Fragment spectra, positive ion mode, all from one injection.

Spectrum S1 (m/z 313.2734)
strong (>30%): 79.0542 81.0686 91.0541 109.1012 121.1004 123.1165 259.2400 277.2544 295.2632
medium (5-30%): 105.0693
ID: Ion C19H37O3+, likely [M+H]+ of C19H36O3; structure open. Estimated probability 0.79. tR 283 s.
Peak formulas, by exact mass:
  m/z 79.0542 C6H7+
  m/z 91.0541 C7H7+
  m/z 105.0693 C8H9+
  m/z 109.1012 C8H13+
  m/z 121.1004 C9H13+
  m/z 123.1165 C9H15+
  m/z 295.2632 C19H35O2+ (H2O lost)

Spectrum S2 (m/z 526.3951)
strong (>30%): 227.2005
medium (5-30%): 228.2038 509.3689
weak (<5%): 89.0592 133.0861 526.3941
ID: [M+NH4]+ of C26H52O9; probably CCCCCCCCCCCC(=O)OCCOCCOCCOCCOCCOCCOCCO or a near isomer. Estimated probability 0.73. tR 270 s.
Peak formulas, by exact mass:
  m/z 227.2005 C14H27O2+
  m/z 509.3689 C26H53O9+ (NH3 lost)
  m/z 526.3941 C26H56NO9+ (precursor)
Possible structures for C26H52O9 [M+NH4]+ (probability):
  CCCCCCCCCCCC(=O)OCCOCCOCCOCCOCCOCCOCCO (0.73)
  none of these (0.27)

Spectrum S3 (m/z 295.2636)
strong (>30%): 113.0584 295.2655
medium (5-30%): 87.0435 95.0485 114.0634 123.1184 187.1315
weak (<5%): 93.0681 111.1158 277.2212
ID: Small ions: 111.1158 C8H15+, 87.0435 C4H7O2+. tR 323 s.

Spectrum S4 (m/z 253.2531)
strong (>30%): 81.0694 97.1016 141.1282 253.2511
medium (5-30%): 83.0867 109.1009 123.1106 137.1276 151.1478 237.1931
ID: Tentative composition C17H33O+. Estimated probability 0.89. tR 315 s.
Peak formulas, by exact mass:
  m/z 81.0694 C6H9+
  m/z 97.1016 C7H13+
  m/z 109.1009 C8H13+
  m/z 141.1282 C9H17O+
  m/z 151.1478 C11H19+
  m/z 253.2511 C17H33O+ (precursor)
Possible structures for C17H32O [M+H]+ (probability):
  heptadeca-9,12-dien-2-ol, CCCCC=CCC=CCCCCCCC(C)O (0.11)
  2-[(Z)-dec-2-enyl]-3-pentyloxirane, CCCCCCCC=CCC1OC1CCCCC (0.08)
  none of these (0.81)

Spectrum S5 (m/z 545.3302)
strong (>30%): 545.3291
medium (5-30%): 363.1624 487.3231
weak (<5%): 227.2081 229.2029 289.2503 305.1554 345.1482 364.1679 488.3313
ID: Tentatively CCCCCCCCCCCC(=O)OCCOCCOCCOCCOCCOCCOCC(=O)O or a related isomer (C26H50O10, [M+Na]+). Estimated probability 0.64. tR 271 s.
Peak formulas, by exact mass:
  m/z 289.2503 C18H34NaO+
  m/z 305.1554 C12H26NaO7+
  m/z 545.3291 C26H50NaO10+ (precursor)
Possible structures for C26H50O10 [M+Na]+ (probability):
  CCCCCCCCCCCC(=O)OCCOCCOCCOCCOCCOCCOCC(=O)O (0.64)
  polysorbate 20, CCCCCCCCCCCC(=O)OCCOCC(OCCO)C1OCC(OCCO)C1OCCO (0.04)
  none of these (0.32)

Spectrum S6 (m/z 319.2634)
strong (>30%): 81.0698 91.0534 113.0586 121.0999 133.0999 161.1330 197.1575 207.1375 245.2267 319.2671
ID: Ion formula C21H35O2+; adduct and structure open. tR 308 s.

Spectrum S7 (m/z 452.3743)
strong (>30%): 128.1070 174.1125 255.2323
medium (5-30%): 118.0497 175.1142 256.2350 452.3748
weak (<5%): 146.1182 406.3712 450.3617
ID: Tentative composition C27H50NO4+. Estimated probability 0.66. tR 314 s.
Peak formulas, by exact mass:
  m/z 118.0497 C4H8NO3+
  m/z 128.1070 C7H14NO+
  m/z 174.1125 C8H16NO3+
  m/z 255.2323 C16H31O2+
  m/z 452.3748 C27H50NO4+ (precursor)

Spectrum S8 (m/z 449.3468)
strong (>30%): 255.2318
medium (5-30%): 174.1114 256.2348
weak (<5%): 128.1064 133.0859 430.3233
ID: Ion C24H49O7+, likely [M+H]+ of C24H48O7; structure open. Estimated probability 0.79. tR 318 s.
Peak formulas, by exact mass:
  m/z 255.2318 C16H31O2+
Possible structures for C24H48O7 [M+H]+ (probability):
  CCCCCCCCCCCCCC(=O)OCCOCCOCCOCCOCCO (0.30)
  none of these (0.70)

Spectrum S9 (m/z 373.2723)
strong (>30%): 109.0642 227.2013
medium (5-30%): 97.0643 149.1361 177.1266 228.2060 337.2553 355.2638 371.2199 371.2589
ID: Candidate ion formulas, none certain: C24H37O3+, score 0.94. Assuming C24H37O3+: peaks explained: 355.2638 C24H35O2+, 227.2013 C14H27O2+, 177.1266 C12H17O+, 109.0642 C7H9O+, 97.0643 C6H9O+. tR 279 s.

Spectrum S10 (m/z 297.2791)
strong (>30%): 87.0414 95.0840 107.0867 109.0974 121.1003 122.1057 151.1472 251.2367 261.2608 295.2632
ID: Ion formula C19H37O2+; adduct and structure open. tR 307 s.

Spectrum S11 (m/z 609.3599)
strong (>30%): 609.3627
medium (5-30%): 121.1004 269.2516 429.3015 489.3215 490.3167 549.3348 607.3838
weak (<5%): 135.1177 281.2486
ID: Tentative composition C33H53O10+. A better scan would help confirm this. tR 324 s.

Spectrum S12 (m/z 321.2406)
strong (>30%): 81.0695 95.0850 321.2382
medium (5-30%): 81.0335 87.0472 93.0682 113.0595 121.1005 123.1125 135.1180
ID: Ion C18H34NaO3+, likely [M+Na]+ of C18H34O3; structure open. Another ion of the same compound would help confirm this. Estimated probability 0.82. tR 317 s.
Peak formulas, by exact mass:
  m/z 81.0335 C5H5O+
  m/z 81.0695 C6H9+
  m/z 95.0850 C7H11+
  m/z 113.0595 C6H9O2+
  m/z 121.1005 C9H13+
  m/z 321.2382 C18H34NaO3+ (precursor)

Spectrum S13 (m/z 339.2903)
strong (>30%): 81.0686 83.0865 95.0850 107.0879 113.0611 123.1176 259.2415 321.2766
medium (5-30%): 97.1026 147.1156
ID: Tentative composition C21H39O3+. Another ion of the same compound would help confirm this. tR 320 s.

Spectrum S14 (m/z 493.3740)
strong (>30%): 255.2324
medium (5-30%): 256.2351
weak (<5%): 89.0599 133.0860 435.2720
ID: Tentatively CCCCCCCCCCCCCC(=O)OCCOCCOCCOCCOCCOCCO or a related isomer (C26H52O8, [M+H]+). Estimated probability 0.68. tR 313 s.
Peak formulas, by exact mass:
  m/z 255.2324 C16H31O2+
Possible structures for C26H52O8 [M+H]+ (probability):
  CCCCCCCCCCCCCC(=O)OCCOCCOCCOCCOCCOCCO (0.68)
  none of these (0.32)

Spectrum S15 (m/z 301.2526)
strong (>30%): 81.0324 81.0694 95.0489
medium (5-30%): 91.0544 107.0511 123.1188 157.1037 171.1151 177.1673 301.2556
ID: Tentative composition C21H33O+. Estimated probability 0.90. tR 338 s.
Peak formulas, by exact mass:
  m/z 81.0694 C6H9+
  m/z 91.0544 C7H7+
  m/z 95.0489 C6H7O+
  m/z 301.2556 C21H33O+ (precursor)

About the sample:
Organism: Homo sapiens
Acquired on: maXis
Study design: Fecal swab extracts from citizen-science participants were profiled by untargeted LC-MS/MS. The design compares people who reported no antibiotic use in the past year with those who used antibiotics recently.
Material: feces (swab extract)
Extract: 90% ethanol
Method: RP C18 LC-MS/MS positive, maXis qTOF
Project: AMG 500 antibiotics 09222016
